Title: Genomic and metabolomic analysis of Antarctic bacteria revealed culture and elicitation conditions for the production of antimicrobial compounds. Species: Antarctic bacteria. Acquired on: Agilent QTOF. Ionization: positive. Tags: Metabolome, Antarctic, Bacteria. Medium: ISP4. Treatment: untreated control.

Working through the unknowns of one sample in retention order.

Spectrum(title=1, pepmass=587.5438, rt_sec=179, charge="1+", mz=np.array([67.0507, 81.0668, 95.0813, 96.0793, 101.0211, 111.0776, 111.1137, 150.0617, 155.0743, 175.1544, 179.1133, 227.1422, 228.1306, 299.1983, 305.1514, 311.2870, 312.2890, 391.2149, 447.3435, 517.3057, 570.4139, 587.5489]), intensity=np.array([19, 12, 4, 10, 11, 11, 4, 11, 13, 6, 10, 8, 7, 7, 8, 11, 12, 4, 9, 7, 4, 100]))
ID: Tentative composition C36H72N2NaO2+. Another ion of the same compound would help confirm this.

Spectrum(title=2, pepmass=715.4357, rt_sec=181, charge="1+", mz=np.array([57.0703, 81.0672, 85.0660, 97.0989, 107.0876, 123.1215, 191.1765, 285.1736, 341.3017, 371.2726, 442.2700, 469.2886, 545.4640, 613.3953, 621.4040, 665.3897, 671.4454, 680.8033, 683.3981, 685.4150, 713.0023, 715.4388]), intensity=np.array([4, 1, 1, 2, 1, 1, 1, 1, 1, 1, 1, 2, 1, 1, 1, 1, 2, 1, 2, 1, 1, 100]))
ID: Precursor loses CO2 to 671.4454. By mass alone: 85.0660 C5H9O+, 57.0703 C4H9+.

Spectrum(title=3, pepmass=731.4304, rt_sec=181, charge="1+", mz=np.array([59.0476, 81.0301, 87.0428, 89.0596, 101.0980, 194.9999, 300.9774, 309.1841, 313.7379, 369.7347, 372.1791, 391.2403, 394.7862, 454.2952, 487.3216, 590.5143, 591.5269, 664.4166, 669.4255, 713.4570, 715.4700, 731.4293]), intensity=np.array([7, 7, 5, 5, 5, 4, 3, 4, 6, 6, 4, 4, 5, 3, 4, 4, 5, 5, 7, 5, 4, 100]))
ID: By mass alone: 89.0596 C4H9O2+, 87.0428 C4H7O2+, 59.0476 C3H7O+. Often a marker: 89.0596 (polyethylene glycol unit); isomers are possible.

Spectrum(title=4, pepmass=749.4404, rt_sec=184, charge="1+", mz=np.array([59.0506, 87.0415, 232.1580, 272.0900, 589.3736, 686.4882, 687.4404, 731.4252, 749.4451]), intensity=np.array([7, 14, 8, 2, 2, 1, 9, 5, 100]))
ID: Precursor loses H2O to 731.4252. By mass alone: 59.0506 C3H7O+.

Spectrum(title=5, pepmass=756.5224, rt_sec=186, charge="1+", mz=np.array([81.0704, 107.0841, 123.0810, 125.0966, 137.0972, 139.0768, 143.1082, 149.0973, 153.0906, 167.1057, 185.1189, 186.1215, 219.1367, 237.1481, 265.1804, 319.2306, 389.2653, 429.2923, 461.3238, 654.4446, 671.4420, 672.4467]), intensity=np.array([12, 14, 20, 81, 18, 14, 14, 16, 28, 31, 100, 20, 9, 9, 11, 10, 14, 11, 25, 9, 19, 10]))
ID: Tentative composition C41H74NO11+.
Assigned peaks: 81.0704 C6H9+ | 107.0841 C8H11+ | 123.0810 C8H11O+ | 125.0966 C8H13O+ | 137.0972 C9H13O+ | 153.0906 C9H13O2+ | 167.1057 C10H15O2+ | 219.1367 C14H19O2+ | 237.1481 C14H21O3+ | 265.1804 C16H25O3+ | 389.2653 C24H37O4+ | 461.3238 C28H45O5+ | 672.4467 C39H62NO8+

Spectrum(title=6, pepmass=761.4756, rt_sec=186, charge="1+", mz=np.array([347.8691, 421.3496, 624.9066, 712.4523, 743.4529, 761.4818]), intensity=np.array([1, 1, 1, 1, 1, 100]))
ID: Tentative composition C41H70NaO11+. Another ion of the same compound would help confirm this.

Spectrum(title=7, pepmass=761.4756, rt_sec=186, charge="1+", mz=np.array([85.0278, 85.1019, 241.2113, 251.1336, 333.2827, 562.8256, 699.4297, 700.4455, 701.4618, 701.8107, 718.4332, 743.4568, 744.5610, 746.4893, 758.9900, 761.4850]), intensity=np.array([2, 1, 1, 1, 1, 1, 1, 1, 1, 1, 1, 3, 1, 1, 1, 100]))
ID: Tentative composition C41H70NaO11+. Another ion of the same compound would help confirm this.

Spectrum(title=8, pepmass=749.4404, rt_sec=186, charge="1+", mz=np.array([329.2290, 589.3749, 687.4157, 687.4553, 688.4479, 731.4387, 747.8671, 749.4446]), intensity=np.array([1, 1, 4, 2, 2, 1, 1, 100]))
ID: Ranked ion formulas (unconfirmed): C34H70O15P+ 0.10.

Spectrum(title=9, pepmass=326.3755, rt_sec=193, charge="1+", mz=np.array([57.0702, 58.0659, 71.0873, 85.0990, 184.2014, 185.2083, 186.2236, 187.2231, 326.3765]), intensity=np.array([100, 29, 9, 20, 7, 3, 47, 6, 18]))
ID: Likely Didecyl-dimethylammonium, CCCCCCCCCC[N+](C)(C)CCCCCCCCCC or a close isomer (C22H48N, [M]+). This scan alone may not settle the call.
Candidates for C22H48N [M]+, with the chance of each: Didecyl-dimethylammonium, CCCCCCCCCC[N+](C)(C)CCCCCCCCCC: 0.71 | not listed: 0.29
Assigned peaks: 57.0702 C4H9+ | 58.0659 C3H8N+ | 326.3765 C22H48N+ precursor

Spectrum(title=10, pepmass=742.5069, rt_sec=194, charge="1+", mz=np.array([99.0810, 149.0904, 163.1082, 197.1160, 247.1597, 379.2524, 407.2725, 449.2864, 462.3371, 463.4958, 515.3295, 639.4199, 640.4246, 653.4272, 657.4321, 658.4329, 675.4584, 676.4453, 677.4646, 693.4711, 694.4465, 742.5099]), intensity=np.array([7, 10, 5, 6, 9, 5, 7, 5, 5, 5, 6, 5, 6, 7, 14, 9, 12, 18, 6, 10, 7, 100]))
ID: Tentative composition C40H72NO11+. This scan alone may not settle the call.
Assigned peaks: 99.0810 C6H11O+ | 197.1160 C11H17O3+ | 407.2725 C31H35+ | 449.2864 C26H41O6+ | 462.3371 C24H48NO7+ | 639.4199 C39H59O7+ | 640.4246 C38H58NO7+ | 653.4272 C36H61O10+ | 657.4321 C39H61O8+ | 658.4329 C38H60NO8+ | 676.4453 C38H62NO9+ | 677.4646 C39H65O9+ | 694.4465 C38H64NO10+ | 742.5099 C40H72NO11+ precursor

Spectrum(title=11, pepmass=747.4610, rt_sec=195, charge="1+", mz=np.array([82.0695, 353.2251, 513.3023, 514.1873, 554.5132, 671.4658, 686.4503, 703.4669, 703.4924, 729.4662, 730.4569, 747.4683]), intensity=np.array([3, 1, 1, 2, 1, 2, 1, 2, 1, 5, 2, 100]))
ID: Tentative composition C40H68NaO11+. This scan alone may not settle the call.

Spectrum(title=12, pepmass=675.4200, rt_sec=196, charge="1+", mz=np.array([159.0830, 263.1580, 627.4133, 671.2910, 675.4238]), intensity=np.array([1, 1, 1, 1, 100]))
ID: Tentative composition C40H60NaO7+. This scan alone may not settle the call.

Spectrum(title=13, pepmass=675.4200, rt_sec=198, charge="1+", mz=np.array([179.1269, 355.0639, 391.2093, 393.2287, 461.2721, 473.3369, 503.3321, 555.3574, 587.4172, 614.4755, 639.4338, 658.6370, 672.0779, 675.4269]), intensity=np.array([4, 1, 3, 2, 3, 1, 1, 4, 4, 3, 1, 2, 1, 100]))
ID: Ion C40H60NaO7+, likely [M+Na]+ of C40H60O7; structure open. This scan alone may not settle the call.
Assigned peaks: 179.1269 C8H19O4+ | 393.2287 C22H33O6+ | 675.4269 C40H60NaO7+ precursor

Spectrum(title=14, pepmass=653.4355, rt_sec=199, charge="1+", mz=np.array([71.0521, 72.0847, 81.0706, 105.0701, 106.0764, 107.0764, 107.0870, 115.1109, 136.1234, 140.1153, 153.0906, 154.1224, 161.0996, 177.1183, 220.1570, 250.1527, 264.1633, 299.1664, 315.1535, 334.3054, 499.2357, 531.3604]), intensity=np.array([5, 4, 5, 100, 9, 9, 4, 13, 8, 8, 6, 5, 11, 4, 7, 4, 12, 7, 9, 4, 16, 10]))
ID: By mass alone: 105.0701 C8H9+, 81.0706 C6H9+.

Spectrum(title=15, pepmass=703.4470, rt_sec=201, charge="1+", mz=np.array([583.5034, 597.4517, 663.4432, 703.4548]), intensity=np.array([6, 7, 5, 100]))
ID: Tentative composition C42H64NaO7+. This scan alone may not settle the call.
